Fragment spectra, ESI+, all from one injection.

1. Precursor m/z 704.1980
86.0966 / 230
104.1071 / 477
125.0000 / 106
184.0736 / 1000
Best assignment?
Low-mass fragments fit 104.1071 C5H14NO+, 86.0966 C5H12N+. Elutes at 9.8 min.

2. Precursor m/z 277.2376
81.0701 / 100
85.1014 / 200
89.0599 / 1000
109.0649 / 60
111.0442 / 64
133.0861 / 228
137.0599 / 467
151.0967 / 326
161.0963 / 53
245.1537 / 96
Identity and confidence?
Peaks explained: 151.0967 C6H15O4+, 85.1014 C6H13+. [M+H]+ of C15H32O4; a weak lead is 2-[2-(2-nonoxyethoxy)ethoxy]ethanol, CCCCCCCCCOCCOCCOCCO or something close to it. Confidence 0.51. Elutes at 9.9 min.
Chance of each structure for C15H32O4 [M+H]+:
  25% 2-[2-(2-nonoxyethoxy)ethoxy]ethanol, CCCCCCCCCOCCOCCOCCO
  75% not listed

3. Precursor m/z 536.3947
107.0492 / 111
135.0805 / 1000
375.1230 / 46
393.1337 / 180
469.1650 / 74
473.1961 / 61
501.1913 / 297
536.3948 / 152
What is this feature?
Tentative composition C31H54NO6+. A better scan would help confirm this. Confidence 0.87. Elutes at 9.9 min.

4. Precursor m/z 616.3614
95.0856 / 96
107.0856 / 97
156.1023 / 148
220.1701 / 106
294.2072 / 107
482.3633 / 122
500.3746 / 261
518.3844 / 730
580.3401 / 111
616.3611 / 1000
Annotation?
Precursor loses 2 H2O to 580.3401, H3PO4 to 518.3844. Low-mass fragments fit 156.1023 C8H14NO2+, 107.0856 C8H11+, 95.0856 C7H11+. Elutes at 9.9 min.

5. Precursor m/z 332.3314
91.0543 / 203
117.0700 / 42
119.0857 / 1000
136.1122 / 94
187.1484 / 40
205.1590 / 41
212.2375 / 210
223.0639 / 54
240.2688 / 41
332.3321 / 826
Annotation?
[M]+ of C23H42N; a weak lead is dodecyl-[(4-ethylphenyl)methyl]-dimethylazanium, CCCCCCCCCCCC[N+](C)(C)Cc1ccc(CC)cc1 or something close to it. Confidence 0.69. Elutes at 9.9 min.
Chance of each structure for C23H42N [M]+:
  69% dodecyl-[(4-ethylphenyl)methyl]-dimethylazanium, CCCCCCCCCCCC[N+](C)(C)Cc1ccc(CC)cc1
  31% not listed

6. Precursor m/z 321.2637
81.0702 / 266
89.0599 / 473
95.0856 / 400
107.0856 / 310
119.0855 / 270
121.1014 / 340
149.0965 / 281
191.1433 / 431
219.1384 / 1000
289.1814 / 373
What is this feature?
Likely formula C17H36O5 ([M+H]+, ion C17H37O5+). A better scan would help confirm this. Confidence 0.93. Elutes at 9.9 min.
Chance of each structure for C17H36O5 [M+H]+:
  18% 2-[2-[2-(2-nonoxyethoxy)ethoxy]ethoxy]ethanol, CCCCCCCCCOCCOCCOCCOCCO
  82% not listed

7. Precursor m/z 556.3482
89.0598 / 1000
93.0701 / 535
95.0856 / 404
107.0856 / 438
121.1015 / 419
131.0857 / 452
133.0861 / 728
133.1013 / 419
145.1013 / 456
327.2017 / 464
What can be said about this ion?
Tentative composition C29H50NO9+. Confidence 0.84. Elutes at 9.9 min.

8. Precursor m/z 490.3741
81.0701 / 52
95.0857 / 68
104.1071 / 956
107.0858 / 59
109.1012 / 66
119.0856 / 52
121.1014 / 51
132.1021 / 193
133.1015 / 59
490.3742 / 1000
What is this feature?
Peaks explained: 133.1015 C10H13+, 132.1021 C6H14NO2+, 109.1012 C8H13+, 107.0858 C8H11+, 104.1071 C5H14NO+, 95.0857 C7H11+. [M+H]+ of C26H51NO7; a weak lead is LDGCC 16:0, CCCCCCCCCCCCCCCC(=O)OCC(O)COC(OCC[N+](C)(C)C)C(=O)[O-] or something close to it. Confidence 0.68. Elutes at 10.0 min.
Chance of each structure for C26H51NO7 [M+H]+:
  68% LDGCC 16:0, CCCCCCCCCCCCCCCC(=O)OCC(O)COC(OCC[N+](C)(C)C)C(=O)[O-]
  32% not listed

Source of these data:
Source given for the study: Ocean Environmental Samples
Acquired on: Q Exactive
Sample metadata: method: Q Exactive
Title: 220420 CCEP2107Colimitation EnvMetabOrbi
